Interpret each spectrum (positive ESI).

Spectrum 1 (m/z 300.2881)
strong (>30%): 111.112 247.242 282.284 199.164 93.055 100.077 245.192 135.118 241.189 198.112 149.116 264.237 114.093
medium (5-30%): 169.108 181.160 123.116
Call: Best ion formula, uncertain: C18H38NO2+. RT = 431 s

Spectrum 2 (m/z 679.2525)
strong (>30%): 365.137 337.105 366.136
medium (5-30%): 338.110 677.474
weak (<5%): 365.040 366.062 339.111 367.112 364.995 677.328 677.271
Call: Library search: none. Formula candidates: C40H39O10+ (score 0.36, explains 75%). RT = 431 s

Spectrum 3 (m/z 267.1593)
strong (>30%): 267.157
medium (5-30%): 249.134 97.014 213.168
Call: Best ion formula, uncertain: C15H23O4+. A better scan would help confirm this. RT = 431 s

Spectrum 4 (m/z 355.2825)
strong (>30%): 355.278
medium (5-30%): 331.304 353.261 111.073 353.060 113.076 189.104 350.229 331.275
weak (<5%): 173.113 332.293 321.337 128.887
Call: Best ion formula, uncertain: C19H40NaO4+. Another ion of the same compound would help confirm this. RT = 433 s

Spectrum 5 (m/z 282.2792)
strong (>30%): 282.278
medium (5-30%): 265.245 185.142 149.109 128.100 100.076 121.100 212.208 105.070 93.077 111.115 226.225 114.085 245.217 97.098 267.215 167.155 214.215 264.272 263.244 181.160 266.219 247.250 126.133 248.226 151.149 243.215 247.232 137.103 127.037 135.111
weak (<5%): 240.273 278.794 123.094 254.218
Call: Ion formula C18H36NO+; adduct and structure open. A better scan would help confirm this. RT = 435 s

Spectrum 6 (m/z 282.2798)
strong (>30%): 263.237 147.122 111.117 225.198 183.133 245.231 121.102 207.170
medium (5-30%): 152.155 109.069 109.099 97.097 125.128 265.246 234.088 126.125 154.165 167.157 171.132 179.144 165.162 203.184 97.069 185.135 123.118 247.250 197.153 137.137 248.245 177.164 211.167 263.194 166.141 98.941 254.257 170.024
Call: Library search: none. No formula scored well. Fragments with one fitting formula: 123.118 C9H15+, 111.117 C8H15+. RT = 436 s

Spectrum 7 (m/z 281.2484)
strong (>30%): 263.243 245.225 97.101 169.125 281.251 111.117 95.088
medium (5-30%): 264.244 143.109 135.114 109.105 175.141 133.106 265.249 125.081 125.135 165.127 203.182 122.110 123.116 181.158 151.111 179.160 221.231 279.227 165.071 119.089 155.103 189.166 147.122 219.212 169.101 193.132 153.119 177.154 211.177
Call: Ion formula C18H33O2+; adduct and structure open. Some main peaks are unassigned, so the spectrum may be mixed. RT = 437 s

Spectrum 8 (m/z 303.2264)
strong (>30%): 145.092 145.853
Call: Ion formula C18H32NaO2+; adduct and structure open. Another ion of the same compound would help confirm this. RT = 438 s

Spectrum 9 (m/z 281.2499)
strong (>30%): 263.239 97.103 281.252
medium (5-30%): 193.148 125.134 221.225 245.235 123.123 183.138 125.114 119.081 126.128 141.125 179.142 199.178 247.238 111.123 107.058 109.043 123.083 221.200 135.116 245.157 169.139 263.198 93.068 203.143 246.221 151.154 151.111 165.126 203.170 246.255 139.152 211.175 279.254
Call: Ion formula C18H33O2+; adduct and structure open. A better scan would help confirm this. Some main peaks are unassigned, so the spectrum may be mixed. RT = 439 s

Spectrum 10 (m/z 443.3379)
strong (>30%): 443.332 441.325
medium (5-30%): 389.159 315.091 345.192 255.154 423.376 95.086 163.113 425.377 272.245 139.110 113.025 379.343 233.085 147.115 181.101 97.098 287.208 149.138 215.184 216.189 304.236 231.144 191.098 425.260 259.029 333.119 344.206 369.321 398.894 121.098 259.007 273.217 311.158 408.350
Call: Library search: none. No formula scored well. Fragments with one fitting formula: 113.025 C5H5O3+, 95.086 C7H11+. RT = 439 s

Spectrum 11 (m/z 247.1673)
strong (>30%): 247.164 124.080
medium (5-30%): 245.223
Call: Ion formula C12H19N6+; adduct and structure open. A better scan would help confirm this. RT = 440 s

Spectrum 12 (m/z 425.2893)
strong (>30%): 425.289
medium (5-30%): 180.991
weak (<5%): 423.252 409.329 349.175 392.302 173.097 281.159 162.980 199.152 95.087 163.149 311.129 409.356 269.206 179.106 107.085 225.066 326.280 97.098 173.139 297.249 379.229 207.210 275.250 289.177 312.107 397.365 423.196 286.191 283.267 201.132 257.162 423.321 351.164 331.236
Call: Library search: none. No formula scored well. Fragments with one fitting formula: 95.087 C7H11+. RT = 442 s

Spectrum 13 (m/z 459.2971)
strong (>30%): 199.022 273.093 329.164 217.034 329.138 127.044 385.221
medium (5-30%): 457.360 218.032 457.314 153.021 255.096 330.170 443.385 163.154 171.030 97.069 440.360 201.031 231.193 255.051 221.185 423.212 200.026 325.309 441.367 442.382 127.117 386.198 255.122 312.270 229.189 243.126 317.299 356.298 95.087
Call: Ion formula C24H43O8+; adduct and structure open. A better scan would help confirm this. Some main peaks are unassigned, so the spectrum may be mixed. RT = 445 s

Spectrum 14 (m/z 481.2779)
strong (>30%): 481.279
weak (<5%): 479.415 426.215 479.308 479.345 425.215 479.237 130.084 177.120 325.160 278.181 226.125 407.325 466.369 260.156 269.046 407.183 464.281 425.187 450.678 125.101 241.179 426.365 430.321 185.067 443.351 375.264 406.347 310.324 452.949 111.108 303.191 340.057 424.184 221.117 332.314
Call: Ion formula C24H42NaO8+; adduct and structure open. Another ion of the same compound would help confirm this. RT = 446 s

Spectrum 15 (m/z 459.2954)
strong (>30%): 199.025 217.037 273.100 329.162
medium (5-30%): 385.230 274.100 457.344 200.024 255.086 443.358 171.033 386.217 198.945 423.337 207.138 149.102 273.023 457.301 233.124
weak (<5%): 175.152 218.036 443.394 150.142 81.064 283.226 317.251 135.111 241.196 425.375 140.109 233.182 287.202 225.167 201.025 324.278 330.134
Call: C24H43O8+; most likely C24H42O8 as [M+H]+. No structure assigned. Likely class: Carboxylic acids and derivatives. A better scan would help confirm this. Confidence 0.89. RT = 446 s.
Structure candidates for C24H42O8 [M+H]+, most likely first: tetrabutyl butane-1,2,3,4-tetracarboxylate, CCCCOC(=O)CC(C(=O)OCCCC)C(CC(=O)OCCCC)C(=O)OCCCC 0.33; tetrakis(2-methylpropyl) butane-1,2,3,4-tetracarboxylate, CC(C)COC(=O)CC(C(=O)OCC(C)C)C(CC(=O)OCC(C)C)C(=O)OCC(C)C 0.08; tetrabutan-2-yl butane-1,2,3,4-tetracarboxylate, CCC(C)OC(=O)CC(C(=O)OC(C)CC)C(CC(=O)OC(C)CC)C(=O)OC(C)CC 0.03; tetrabutyl butane-1,2,2,4-tetracarboxylate, CCCCOC(=O)CCC(CC(=O)OCCCC)(C(=O)OCCCC)C(=O)OCCCC 0.03; none of these 0.53
Annotated peaks: 329.162: C16H25O7+ (loss of C8H18O); 317.251: C21H33O2+ (loss of C3H10O6); 283.226: C17H31O3+ (loss of C7H12O5); 273.100: C12H17O7+ (loss of C12H26O); 241.196: C18H25+; 207.138: C13H19O2+; 199.025: C8H7O6+

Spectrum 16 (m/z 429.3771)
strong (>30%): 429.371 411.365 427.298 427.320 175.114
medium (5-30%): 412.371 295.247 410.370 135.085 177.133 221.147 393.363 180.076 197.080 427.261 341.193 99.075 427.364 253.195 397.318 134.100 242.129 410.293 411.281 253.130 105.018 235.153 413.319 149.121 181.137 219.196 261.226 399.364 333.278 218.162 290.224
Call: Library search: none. No formula scored well. Mass differences fit H2O to 411.365, CH2O to 399.364. Fragments with one fitting formula: 105.018 C3H5O4+. RT = 447 s

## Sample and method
Source given for the study: environmental samples
MS platform: maXis
Run details: method: reverse phase C18, positive ESI, maXis II; treatment: cadaver decomposition; material: soil swab near human cadaver; setting: semi-arid steppe facility
Project: Postmortem interval prediction using metabolomics - Soil samples during body decomposition
Repository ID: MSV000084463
